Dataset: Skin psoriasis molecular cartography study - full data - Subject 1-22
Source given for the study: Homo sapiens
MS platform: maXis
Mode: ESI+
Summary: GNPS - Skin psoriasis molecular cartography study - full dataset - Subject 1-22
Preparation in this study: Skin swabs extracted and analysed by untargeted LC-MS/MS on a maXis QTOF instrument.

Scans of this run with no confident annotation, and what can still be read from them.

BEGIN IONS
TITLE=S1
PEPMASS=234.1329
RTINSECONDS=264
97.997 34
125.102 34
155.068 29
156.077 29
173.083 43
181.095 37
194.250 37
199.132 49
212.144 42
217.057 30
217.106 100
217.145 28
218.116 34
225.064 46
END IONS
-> Ion formula probably C10H20NO5+. Much of the strong signal is not assigned to this ion.

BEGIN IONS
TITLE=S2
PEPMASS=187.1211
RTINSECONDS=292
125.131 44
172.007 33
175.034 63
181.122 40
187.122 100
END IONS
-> Ion formula probably C10H16N2Na+. Another ion of the same compound would help confirm this.

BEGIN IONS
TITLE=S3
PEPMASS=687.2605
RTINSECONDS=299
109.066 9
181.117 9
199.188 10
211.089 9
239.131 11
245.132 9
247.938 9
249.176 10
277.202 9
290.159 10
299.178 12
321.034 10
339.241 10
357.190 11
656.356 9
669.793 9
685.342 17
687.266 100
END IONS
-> Ion formula probably C30H48KO15+. Another ion of the same compound would help confirm this.

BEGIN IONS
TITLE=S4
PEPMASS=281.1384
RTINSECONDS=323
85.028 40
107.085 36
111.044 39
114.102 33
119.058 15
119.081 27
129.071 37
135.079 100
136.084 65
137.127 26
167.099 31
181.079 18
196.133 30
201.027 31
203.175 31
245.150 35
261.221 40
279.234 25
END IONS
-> Ion formula probably C15H21O5+. Much of the strong signal is not assigned to this ion.

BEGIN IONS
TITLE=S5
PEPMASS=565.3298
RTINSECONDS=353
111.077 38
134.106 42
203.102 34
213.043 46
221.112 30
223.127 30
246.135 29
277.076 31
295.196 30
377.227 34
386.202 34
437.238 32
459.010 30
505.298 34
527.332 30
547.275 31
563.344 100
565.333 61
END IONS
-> Unassigned.

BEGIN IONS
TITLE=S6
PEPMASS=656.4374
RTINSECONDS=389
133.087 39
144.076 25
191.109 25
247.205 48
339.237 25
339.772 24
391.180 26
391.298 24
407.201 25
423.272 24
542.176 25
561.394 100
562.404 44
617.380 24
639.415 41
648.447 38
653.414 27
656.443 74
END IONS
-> By mass alone: 144.076 C5H10N3O2+.

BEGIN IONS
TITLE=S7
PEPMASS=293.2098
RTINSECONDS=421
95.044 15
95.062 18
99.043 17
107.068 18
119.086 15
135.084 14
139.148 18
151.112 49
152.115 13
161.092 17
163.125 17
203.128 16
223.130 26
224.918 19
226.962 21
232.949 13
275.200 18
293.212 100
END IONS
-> Ion formula probably C18H29O3+. A better scan would help confirm this.

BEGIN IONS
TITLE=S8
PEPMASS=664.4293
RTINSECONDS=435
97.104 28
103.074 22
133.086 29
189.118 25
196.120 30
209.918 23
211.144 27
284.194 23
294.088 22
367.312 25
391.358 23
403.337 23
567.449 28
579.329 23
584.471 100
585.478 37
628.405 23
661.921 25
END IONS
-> Losses from the precursor: 2 H2O to 628.405, SO3 to 584.471.
